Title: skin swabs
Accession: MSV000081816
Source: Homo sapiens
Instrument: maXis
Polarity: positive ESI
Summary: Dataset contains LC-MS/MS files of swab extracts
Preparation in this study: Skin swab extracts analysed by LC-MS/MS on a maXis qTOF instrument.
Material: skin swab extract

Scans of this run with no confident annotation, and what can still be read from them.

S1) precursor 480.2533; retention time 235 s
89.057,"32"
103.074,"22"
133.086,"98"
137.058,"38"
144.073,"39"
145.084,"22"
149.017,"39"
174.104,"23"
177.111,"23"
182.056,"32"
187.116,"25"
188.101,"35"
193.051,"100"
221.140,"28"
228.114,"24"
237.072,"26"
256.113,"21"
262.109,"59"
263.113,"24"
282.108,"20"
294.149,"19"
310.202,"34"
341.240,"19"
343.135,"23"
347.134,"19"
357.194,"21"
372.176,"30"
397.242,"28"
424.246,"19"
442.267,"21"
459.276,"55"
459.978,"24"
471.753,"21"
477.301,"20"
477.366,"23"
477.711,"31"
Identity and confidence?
Best ion formula, uncertain: C25H38NO8+. This spectrum alone may not be enough to confirm it.
Peak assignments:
- 103.074: C5H11O2+
- 133.086: C6H13O3+
- 137.058: C8H9O2+
- 177.111: C8H17O4+
- 193.051: C10H9O4+
- 221.140: C10H21O5+
- 256.113: C19H14N+
- 262.109: C14H16NO4+
- 310.202: C17H28NO4+
- 343.135: C16H23O8+

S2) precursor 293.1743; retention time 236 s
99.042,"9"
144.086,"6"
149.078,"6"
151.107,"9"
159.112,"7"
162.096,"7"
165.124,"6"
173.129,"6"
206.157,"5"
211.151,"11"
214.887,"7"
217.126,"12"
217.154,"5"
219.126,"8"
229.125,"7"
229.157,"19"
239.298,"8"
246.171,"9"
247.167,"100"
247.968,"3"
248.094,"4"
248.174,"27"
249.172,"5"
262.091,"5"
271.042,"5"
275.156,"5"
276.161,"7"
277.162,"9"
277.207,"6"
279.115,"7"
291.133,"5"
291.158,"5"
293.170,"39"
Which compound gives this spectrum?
Best ion formula, uncertain: C17H25O4+.
Peak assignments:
- 229.157: C16H21O+ (loss of CH2O2 + H2O)
- 247.167: C16H23O2+ (loss of CH2O2)

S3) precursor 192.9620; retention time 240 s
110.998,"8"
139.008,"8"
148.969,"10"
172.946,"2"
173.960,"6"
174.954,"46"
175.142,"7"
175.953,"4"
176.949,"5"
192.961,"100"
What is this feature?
Reads as inorganic or metal-containing ion.

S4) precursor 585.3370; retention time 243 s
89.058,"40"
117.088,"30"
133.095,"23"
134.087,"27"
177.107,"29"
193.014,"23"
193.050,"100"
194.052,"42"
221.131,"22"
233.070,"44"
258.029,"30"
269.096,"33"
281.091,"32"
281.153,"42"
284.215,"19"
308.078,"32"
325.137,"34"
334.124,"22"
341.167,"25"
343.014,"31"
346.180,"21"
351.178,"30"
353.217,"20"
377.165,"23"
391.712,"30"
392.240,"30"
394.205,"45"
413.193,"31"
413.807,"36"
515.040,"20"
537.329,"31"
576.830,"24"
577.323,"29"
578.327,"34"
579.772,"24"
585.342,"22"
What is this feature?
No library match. No confident formula. Losses from the precursor: CH4S to 537.329. Low-mass fragments fit 133.095 C5H13N2O2+, 89.058 C4H9O2+.

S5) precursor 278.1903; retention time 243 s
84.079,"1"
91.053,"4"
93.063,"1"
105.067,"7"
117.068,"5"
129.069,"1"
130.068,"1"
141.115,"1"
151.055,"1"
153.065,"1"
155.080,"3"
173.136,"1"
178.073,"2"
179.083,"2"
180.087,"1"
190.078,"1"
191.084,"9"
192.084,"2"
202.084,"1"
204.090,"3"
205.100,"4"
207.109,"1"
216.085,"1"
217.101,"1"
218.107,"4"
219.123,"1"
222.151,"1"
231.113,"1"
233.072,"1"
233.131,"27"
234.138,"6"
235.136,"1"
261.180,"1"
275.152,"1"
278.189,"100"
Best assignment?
The ion is C20H24N+. Likely class: Dibenzocycloheptenes. A better scan would help confirm this.
Peak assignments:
- 91.053: C7H7+
- 117.068: C9H9+
- 191.084: C15H11+ (loss of C5H13N)
- 205.100: C16H13+ (loss of C4H11N)
- 233.131: C18H17+ (loss of C2H7N)
- 278.189: C20H24N+ (precursor)

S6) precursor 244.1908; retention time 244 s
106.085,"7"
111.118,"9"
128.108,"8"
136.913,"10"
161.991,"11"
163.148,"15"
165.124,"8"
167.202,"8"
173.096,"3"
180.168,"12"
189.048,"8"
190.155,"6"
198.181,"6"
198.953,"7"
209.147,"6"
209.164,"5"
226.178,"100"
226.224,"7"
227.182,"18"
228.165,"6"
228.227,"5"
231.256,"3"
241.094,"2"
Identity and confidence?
Tentatively N-Undecanoylglycine, CCCCCCCCCCC(=O)NCC(=O)O or a related isomer (C13H25NO3, [M+H]+).
Possible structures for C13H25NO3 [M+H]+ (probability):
- 0.57 N-Undecanoylglycine, CCCCCCCCCCC(=O)NCC(=O)O
- 0.43 none of these
Peak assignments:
- 106.085: C4H12NO2+
- 111.118: C8H15+
- 128.108: C7H14NO+
- 163.148: C12H19+ (loss of CH7NO3)
- 226.178: C13H24NO2+ (loss of H2O)

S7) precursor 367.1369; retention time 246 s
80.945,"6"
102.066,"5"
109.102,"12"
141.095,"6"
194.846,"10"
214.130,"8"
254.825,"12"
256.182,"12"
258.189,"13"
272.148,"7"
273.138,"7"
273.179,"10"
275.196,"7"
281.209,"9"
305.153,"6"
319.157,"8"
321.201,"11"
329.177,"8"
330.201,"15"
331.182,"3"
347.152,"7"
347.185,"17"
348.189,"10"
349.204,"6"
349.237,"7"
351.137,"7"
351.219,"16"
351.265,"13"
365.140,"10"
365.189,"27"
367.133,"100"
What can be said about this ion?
The ion is C16H24NaO8+. This ion alone may not settle the call. Some main peaks are unassigned, so the spectrum may be mixed.

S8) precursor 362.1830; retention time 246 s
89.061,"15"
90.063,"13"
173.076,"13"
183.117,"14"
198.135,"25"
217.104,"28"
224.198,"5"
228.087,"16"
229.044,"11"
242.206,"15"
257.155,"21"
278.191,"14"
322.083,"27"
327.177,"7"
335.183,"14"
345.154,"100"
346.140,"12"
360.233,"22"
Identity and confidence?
The ion is C16H28NO8+. A better scan would help confirm this. Some main peaks are unassigned, so the spectrum may be mixed.

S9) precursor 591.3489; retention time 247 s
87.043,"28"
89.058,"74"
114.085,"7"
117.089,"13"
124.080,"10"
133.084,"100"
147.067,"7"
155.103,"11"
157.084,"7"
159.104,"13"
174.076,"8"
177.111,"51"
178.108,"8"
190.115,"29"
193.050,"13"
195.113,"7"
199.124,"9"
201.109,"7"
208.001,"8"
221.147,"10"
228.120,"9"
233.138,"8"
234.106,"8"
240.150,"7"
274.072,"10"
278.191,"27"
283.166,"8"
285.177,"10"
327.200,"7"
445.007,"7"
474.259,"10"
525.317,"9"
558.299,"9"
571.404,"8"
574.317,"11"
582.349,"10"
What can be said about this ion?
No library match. No confident formula. Losses from the precursor: NH3 to 574.317. Low-mass fragments fit 89.058 C4H9O2+, 87.043 C4H7O2+.

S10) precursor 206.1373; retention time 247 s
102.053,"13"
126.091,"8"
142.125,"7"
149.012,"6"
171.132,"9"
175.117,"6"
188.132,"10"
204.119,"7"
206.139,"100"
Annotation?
Best ion formula, uncertain: C9H20NO4+.

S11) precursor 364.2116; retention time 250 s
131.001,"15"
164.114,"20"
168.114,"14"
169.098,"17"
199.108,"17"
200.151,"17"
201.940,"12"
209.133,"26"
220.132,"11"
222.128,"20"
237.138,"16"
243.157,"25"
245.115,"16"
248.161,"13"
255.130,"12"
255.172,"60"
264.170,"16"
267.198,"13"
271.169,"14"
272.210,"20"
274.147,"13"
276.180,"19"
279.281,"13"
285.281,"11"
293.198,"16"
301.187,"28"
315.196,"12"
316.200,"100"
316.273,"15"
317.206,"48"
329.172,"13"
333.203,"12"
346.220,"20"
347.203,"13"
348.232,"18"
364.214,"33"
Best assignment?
Best ion formula, uncertain: C20H30NO5+. A better scan would help confirm this.

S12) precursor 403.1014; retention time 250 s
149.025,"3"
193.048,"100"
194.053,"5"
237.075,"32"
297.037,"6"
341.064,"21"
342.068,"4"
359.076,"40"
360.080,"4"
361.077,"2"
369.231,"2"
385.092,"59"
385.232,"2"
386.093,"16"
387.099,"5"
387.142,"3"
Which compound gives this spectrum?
[M+H]+ of C20H18O9; best candidate, uncertain: O=C(O)c1ccc(C(=O)OCCOC(=O)c2ccc(C(=O)OCCO)cc2)cc1. Likely class: Benzene and substituted derivatives.
Possible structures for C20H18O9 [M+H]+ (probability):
- 0.56 O=C(O)c1ccc(C(=O)OCCOC(=O)c2ccc(C(=O)OCCO)cc2)cc1
- 0.03 O=C(O)c1ccc(C(=O)OCCOCCOC(=O)c2ccc(C(=O)O)cc2)cc1
- 0.41 none of these
Peak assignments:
- 193.048: C10H9O4+
- 237.075: C12H13O5+
- 297.037: C16H9O6+
- 341.064: C18H13O7+ (loss of C2H6O2)
- 359.076: C18H15O8+ (loss of C2H4O)
- 385.092: C20H17O8+ (loss of H2O)

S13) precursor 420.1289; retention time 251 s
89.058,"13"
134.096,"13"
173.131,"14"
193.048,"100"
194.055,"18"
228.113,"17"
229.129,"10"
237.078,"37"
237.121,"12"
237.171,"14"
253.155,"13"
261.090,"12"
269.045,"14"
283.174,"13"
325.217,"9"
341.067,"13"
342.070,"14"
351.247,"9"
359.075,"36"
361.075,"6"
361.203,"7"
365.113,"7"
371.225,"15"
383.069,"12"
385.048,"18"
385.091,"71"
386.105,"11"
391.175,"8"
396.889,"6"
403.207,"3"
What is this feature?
The ion is C20H22NO9+. Likely class: Benzene and substituted derivatives. A better scan would help confirm this.
Peak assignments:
- 89.058: C4H9O2+
- 173.131: C13H17+
- 193.048: C10H9O4+
- 261.090: C18H13O2+
- 269.045: C15H9O5+
- 341.067: C18H13O7+ (loss of C2H9NO2)
- 359.075: C18H15O8+ (loss of C2H7NO)
- 385.091: C20H17O8+ (loss of H2O + NH3)

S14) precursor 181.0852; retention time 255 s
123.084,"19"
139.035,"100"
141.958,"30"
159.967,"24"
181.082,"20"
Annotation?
Likely formula C10H12O3 ([M+H]+, ion C10H13O3+). Some main peaks are unassigned, so the spectrum may be mixed.

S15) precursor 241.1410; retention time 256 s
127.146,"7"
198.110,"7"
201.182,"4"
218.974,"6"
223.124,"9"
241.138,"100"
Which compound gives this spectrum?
The ion is C11H22NaO4+. This ion alone may not settle the call.

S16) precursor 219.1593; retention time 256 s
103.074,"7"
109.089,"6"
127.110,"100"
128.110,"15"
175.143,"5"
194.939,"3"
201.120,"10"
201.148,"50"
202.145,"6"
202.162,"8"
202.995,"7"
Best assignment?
Likely formula C11H22O4 ([M+H]+, ion C11H23O4+). A better scan would help confirm this.
Peak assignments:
- 103.074: C5H11O2+
- 127.110: C8H15O+ (loss of C3H8O3)
- 201.148: C11H21O3+ (loss of H2O)
